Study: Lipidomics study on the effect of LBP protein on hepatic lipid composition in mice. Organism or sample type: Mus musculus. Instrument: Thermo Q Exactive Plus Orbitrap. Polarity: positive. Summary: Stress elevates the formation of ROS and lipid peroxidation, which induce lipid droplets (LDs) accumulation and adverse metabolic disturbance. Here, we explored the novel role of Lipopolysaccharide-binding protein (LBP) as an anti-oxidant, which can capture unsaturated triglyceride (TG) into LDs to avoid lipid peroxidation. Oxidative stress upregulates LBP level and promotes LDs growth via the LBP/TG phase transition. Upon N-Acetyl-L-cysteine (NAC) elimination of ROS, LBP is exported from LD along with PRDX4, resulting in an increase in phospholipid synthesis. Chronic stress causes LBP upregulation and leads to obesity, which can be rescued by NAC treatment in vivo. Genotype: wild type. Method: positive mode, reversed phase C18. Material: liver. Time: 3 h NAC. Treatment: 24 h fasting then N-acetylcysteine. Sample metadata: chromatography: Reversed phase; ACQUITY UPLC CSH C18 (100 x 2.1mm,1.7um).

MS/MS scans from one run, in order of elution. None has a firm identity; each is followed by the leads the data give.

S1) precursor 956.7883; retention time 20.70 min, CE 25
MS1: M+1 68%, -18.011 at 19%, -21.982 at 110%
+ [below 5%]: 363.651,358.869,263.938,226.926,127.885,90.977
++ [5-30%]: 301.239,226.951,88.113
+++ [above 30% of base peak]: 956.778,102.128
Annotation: Ion formula probably C57H107NNaO8+. This ion alone may not settle the call.
Peaks:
  88.113 C5H14N+
  102.128 C6H16N+
  301.239 C17H33O4+

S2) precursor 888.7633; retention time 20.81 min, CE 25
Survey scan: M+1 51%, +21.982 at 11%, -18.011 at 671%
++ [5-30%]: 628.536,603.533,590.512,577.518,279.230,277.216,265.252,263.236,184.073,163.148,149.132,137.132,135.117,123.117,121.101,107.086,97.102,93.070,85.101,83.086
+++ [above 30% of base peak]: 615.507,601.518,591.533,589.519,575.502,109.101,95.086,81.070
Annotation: The ion is C55H102NO7+. Likely class: Glycerolipids. This scan alone may not settle the call.
Peaks:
  81.070 C6H9+
  83.086 C6H11+
  85.101 C6H13+
  93.070 C7H9+
  95.086 C7H11+
  97.102 C7H13+
  107.086 C8H11+
  109.101 C8H13+
  121.101 C9H13+
  123.117 C9H15+
  135.117 C10H15+
  137.132 C10H17+
  149.132 C11H17+
  163.148 C12H19+
  184.073 C9H12O4+•
  277.216 C18H29O2+
  575.502 C37H67O4+
  577.518 C37H69O4+
  589.519 C38H69O4+
  601.518 C39H69O4+

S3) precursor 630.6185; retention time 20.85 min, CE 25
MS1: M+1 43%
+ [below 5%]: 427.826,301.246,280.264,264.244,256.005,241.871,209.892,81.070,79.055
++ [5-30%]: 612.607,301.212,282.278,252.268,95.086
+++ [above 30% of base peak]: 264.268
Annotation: The ion is C42H80NO2+.

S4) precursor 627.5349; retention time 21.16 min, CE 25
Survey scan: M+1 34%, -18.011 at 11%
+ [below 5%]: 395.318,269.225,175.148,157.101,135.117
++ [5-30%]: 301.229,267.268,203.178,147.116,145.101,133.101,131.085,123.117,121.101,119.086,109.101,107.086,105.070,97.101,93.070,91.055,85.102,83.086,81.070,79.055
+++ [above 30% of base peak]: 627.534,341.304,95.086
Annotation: The ion is C41H71O4+. Likely class: Glycerolipids.
Peaks:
  79.055 C6H7+
  81.070 C6H9+
  83.086 C6H11+
  85.102 C6H13+
  91.055 C7H7+
  93.070 C7H9+
  95.086 C7H11+
  97.101 C7H13+
  105.070 C8H9+
  107.086 C8H11+
  109.101 C8H13+
  119.086 C9H11+
  121.101 C9H13+
  123.117 C9H15+
  131.085 C10H11+
  133.101 C10H13+
  135.117 C10H15+
  145.101 C11H13+
  147.116 C11H15+
  157.101 C12H13+
  175.148 C13H19+
  267.268 C18H35O+
  395.318 C24H43O4+
  627.534 precursor

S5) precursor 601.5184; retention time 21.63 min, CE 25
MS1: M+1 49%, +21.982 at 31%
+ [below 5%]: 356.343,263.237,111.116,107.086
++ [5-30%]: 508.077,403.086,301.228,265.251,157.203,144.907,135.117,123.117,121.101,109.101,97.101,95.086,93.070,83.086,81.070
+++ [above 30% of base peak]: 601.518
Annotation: Likely formula C39H70O5 ([M+H-H2O]+, ion C39H69O4+). Likely class: Glycerolipids.
Peaks:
  81.070 C6H9+
  83.086 C6H11+
  93.070 C7H9+
  95.086 C7H11+
  97.101 C7H13+
  107.086 C8H11+
  109.101 C8H13+
  111.116 C8H15+
  121.101 C9H13+
  123.117 C9H15+
  135.117 C10H15+
  263.237 C18H31O+
  356.343 C26H44+•
  601.518 precursor

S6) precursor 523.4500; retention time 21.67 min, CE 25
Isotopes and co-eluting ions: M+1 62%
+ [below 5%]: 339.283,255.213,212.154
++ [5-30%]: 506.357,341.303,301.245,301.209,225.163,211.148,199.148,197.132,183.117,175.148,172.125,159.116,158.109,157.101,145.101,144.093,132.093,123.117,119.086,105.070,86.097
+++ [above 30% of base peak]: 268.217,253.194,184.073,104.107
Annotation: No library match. No formula scored well. Small ions: 157.101 C12H13+, 145.101 C11H13+, 123.117 C9H15+, 119.086 C9H11+, 105.070 C8H9+, 104.107 C5H14NO+, 86.097 C5H12N+. Possible markers: 104.107 (choline).

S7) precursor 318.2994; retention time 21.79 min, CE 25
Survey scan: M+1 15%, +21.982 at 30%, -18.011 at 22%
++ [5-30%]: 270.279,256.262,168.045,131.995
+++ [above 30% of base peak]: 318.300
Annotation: The ion is C18H40NO3+.

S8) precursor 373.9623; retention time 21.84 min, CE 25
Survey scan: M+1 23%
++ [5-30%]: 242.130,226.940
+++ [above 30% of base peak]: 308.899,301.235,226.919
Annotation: Likely inorganic or metal-containing ion.

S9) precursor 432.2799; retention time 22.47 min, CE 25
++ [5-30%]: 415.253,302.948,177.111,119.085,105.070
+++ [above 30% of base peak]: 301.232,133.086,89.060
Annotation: [M+NH4]+ of C18H38O10; probably Nonaethylene glycol, OCCOCCOCCOCCOCCOCCOCCOCCOCCO or a near isomer. Likely class: Organooxygen compounds. The spectrum may be mixed.
Peaks:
  89.060 C4H9O2+
  105.070 C8H9+
  119.085 C9H11+
  133.086 C6H13O3+
  415.253 C18H39O10+ (NH3 lost)
Possible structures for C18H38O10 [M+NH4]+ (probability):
  Nonaethylene glycol, OCCOCCOCCOCCOCCOCCOCCOCCOCCO: 42%
  other: 58%

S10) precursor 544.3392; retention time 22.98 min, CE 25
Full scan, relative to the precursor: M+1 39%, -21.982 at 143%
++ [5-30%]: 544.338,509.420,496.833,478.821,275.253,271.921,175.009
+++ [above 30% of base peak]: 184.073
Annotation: Ion formula probably C28H51NO7P+. Likely class: Glycerophospholipids.
Peaks:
  184.073 C5H15NO4P+
  544.338 precursor

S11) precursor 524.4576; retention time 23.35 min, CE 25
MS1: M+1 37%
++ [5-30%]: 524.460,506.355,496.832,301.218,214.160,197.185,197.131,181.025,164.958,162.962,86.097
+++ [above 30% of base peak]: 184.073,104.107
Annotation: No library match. No formula scored well. Small ions: 104.107 C5H14NO+, 86.097 C5H12N+. Possible markers: 104.107 (choline).

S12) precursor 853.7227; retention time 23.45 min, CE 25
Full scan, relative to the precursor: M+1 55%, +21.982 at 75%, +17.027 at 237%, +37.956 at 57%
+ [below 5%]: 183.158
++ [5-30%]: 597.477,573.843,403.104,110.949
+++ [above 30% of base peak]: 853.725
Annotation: The ion is C53H98NaO6+. This ion alone may not settle the call.

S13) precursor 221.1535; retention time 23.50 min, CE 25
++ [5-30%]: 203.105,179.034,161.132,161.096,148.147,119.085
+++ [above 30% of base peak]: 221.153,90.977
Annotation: Ion formula probably C14H21O2+. The call may need more than this one scan. Some main peaks are unassigned, so the spectrum may be mixed. The spectrum may be mixed.

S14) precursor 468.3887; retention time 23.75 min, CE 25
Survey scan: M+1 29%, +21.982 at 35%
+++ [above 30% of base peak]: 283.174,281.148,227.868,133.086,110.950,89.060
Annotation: Ion formula probably C24H54NO7+. The call may need more than this one scan.
Possible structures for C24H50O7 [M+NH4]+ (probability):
  CCCCCCCCCCOCC(C)OCC(C)OCCOCCOCCOCCO (in silico): 11%
  other: 89%

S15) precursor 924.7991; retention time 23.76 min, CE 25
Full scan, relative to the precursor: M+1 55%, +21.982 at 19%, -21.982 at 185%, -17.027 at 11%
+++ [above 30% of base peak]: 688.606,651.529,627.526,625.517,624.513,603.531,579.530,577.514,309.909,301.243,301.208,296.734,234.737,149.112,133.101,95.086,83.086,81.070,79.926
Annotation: The ion is C59H106NO6+.
